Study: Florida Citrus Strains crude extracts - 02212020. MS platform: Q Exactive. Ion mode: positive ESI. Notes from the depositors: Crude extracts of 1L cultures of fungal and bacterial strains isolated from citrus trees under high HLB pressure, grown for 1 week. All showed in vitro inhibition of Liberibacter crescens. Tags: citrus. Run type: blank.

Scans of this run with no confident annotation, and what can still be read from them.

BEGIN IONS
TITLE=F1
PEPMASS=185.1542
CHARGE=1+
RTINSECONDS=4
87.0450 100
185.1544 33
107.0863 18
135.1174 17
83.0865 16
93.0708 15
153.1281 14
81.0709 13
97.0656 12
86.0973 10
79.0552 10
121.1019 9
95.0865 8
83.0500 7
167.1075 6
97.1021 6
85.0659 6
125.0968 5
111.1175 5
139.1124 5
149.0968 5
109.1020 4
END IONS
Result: Losses from the precursor: CH4O to 153.1281. By mass alone: 153.1281 C10H17O+, 97.1021 C7H13+, 97.0656 C6H9O+, 95.0865 C7H11+, 87.0450 C4H7O2+, 83.0865 C6H11+, 83.0500 C5H7O+, 81.0709 C6H9+. Formula: undetermined. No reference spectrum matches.

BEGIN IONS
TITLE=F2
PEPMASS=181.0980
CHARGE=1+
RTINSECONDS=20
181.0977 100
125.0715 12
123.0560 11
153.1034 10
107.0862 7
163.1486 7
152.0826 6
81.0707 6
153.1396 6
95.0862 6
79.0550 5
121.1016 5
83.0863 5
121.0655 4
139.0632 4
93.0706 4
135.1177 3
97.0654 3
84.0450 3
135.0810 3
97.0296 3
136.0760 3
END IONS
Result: Losses from the precursor: CO to 153.1034, CH3NO to 136.0760. Tentative composition C9H13N2O2+.

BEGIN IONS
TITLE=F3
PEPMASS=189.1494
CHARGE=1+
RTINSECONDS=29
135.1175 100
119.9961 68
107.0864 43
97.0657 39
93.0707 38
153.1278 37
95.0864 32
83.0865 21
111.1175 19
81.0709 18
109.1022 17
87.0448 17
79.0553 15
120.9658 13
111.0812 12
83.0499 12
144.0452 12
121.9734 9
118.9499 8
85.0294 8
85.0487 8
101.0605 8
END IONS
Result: Losses from the precursor: 2 H2O to 153.1278, 3 H2O to 135.1175. Tentatively 3-Hydroxydecanoic acid, CCCCCCCC(O)CC(=O)O or a related isomer (C10H20O3, [M+H]+).

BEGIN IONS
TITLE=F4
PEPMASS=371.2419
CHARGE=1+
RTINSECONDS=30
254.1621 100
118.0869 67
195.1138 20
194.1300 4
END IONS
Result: By mass alone: 118.0869 C5H12NO2+. Formula: undetermined. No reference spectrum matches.

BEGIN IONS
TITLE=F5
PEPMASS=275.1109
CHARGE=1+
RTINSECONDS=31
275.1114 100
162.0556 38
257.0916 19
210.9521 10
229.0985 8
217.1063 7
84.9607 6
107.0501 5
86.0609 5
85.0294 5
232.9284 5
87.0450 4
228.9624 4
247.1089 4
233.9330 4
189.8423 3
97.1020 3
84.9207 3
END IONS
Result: By mass alone: 107.0501 C7H7O+, 97.1020 C7H13+, 87.0450 C4H7O2+, 86.0609 C4H8NO+, 85.0294 C4H5O2+. Formula: undetermined. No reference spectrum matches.

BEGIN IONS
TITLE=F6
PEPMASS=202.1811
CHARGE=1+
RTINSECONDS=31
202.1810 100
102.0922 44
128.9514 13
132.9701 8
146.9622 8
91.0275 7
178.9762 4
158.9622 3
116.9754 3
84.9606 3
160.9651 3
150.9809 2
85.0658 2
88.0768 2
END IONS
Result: C11H24NO2+; most likely C11H23NO2 as [M+H]+. No structure assigned.
Ranked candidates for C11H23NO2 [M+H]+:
4-Hydroxy-1-(2-hydroxyethyl)-2,2,6,6-tetramethylpiperidine, CC1(C)CC(O)CC(C)(C)N1CCO, p=31%
other, p=69%

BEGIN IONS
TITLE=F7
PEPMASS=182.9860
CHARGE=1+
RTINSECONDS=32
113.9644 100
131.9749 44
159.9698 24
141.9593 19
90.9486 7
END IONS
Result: Reads as inorganic or metal-containing ion.

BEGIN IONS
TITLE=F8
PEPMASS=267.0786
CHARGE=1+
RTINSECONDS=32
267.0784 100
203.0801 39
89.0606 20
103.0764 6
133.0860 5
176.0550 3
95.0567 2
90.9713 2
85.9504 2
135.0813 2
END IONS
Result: Tentatively Cyclo(L-Pro-OMet), C[S+]([O-])CCC1NC(=O)C2CCCN2C1=O or a related isomer (C10H16N2O3S, [M+Na]+). Another ion of the same compound would help confirm this.

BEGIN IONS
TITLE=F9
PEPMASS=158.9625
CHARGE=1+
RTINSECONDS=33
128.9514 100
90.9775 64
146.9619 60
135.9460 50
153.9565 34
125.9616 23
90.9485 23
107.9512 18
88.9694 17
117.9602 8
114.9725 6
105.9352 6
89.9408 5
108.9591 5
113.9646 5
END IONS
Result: Reads as inorganic or metal-containing ion.

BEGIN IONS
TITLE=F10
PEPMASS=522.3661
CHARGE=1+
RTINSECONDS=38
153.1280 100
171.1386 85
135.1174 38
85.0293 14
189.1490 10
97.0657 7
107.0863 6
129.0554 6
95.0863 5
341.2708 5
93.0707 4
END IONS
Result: Main product ions: 171.1386 C10H19O2+, 153.1280 C10H17O+, 135.1174 C10H15+. C26H52NO9+; most likely C26H48O9 as [M+NH4]+. No structure assigned. Class: Fatty Acyls.
Ranked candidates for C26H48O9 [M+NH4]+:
Rha-C10-C10, CCCCCCCC(CC(=O)O)OC(=O)CC(CCCCCCC)OC1OC(C)C(O)C(O)C1O, p=30%
other, p=70%

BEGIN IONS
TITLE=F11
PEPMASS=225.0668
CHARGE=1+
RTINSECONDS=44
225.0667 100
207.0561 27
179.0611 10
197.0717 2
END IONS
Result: Losses from the precursor: H2O to 207.0561, CH2O2 to 179.0611. Likely phenazine-1-carboxylic acid, O=C(O)c1cccc2nc3ccccc3nc12 or a close isomer (C13H8N2O2, [M+H]+).
Ranked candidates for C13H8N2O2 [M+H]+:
phenazine-1-carboxylic acid, O=C(O)c1cccc2nc3ccccc3nc12, p=45%
other, p=55%

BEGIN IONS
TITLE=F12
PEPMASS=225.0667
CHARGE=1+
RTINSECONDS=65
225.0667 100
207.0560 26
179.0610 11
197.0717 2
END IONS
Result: Losses from the precursor: H2O to 207.0560, CH2O2 to 179.0610. Likely phenazine-1-carboxylic acid, O=C(O)c1cccc2nc3ccccc3nc12 or a close isomer (C13H8N2O2, [M+H]+).
Ranked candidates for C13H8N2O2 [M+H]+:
phenazine-1-carboxylic acid, O=C(O)c1cccc2nc3ccccc3nc12, p=45%
other, p=55%

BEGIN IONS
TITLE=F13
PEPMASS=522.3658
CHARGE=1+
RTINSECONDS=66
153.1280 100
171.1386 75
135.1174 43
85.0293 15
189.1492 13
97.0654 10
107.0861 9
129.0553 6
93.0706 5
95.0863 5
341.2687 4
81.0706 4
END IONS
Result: Peaks explained: 171.1386 C10H19O2+, 153.1280 C10H17O+, 135.1174 C10H15+. C26H52NO9+; most likely C26H48O9 as [M+NH4]+. No structure assigned.
Ranked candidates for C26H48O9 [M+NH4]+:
Rha-C10-C10, CCCCCCCC(CC(=O)O)OC(=O)CC(CCCCCCC)OC1OC(C)C(O)C(O)C1O, p=30%
other, p=70%

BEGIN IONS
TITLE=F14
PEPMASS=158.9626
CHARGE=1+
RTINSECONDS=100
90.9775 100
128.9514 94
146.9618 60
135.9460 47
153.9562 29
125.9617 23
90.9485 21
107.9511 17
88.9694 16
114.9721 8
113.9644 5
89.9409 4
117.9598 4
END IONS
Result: Reads as inorganic or metal-containing ion.

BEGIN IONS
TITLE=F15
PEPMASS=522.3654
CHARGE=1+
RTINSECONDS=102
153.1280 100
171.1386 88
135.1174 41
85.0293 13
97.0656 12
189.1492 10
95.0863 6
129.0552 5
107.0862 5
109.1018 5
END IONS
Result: C26H52NO9+; most likely C26H48O9 as [M+NH4]+. No structure assigned.
Ranked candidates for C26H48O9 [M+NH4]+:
Rha-C10-C10, CCCCCCCC(CC(=O)O)OC(=O)CC(CCCCCCC)OC1OC(C)C(O)C(O)C1O, p=30%
other, p=70%

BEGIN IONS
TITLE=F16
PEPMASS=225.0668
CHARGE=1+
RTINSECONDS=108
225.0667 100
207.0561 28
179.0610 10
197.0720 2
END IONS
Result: Losses from the precursor: H2O to 207.0561, CH2O2 to 179.0610. Likely phenazine-1-carboxylic acid, O=C(O)c1cccc2nc3ccccc3nc12 or a close isomer (C13H8N2O2, [M+H]+).
Ranked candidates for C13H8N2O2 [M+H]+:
phenazine-1-carboxylic acid, O=C(O)c1cccc2nc3ccccc3nc12, p=45%
other, p=55%

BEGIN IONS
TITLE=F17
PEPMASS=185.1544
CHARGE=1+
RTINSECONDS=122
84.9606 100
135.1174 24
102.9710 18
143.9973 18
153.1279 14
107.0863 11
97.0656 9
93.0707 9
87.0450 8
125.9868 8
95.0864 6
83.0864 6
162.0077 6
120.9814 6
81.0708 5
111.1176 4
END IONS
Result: Losses from the precursor: CH4O to 153.1279. Composition C11H21O2+; not identified further. Much of the strong signal is not assigned to this ion.

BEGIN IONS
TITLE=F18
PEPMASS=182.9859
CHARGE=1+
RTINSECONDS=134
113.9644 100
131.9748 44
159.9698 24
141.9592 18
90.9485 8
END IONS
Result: Reads as inorganic or metal-containing ion.

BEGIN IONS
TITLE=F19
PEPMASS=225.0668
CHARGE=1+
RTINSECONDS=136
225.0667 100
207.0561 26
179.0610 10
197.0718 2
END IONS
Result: Losses from the precursor: H2O to 207.0561, CH2O2 to 179.0610. Likely phenazine-1-carboxylic acid, O=C(O)c1cccc2nc3ccccc3nc12 or a close isomer (C13H8N2O2, [M+H]+).
Ranked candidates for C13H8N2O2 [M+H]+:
phenazine-1-carboxylic acid, O=C(O)c1cccc2nc3ccccc3nc12, p=45%
other, p=55%

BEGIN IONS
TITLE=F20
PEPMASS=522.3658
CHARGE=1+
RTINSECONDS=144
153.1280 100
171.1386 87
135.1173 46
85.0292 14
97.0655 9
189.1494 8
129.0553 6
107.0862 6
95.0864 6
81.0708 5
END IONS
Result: Fragment formulas: 171.1386 C10H19O2+, 153.1280 C10H17O+, 135.1173 C10H15+, 85.0292 C4H5O2+. C26H52NO9+; most likely C26H48O9 as [M+NH4]+. No structure assigned.
Ranked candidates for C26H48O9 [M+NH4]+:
Rha-C10-C10, CCCCCCCC(CC(=O)O)OC(=O)CC(CCCCCCC)OC1OC(C)C(O)C(O)C1O, p=30%
other, p=70%

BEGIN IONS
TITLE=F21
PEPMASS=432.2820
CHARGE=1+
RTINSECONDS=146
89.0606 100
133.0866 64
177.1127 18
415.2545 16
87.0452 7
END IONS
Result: Likely Nonaethylene glycol, OCCOCCOCCOCCOCCOCCOCCOCCOCCO (C18H38O10, [M+NH4]+).
Ranked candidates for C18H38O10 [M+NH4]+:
Nonaethylene glycol, OCCOCCOCCOCCOCCOCCOCCOCCOCCO, p=88%
other, p=12%

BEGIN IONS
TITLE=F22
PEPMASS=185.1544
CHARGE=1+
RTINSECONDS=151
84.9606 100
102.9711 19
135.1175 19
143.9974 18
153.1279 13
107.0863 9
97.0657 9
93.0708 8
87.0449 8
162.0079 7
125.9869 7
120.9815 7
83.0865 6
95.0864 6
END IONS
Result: Losses from the precursor: CH4O to 153.1279. Composition C11H21O2+; not identified further. Much of the strong signal is not assigned to this ion.
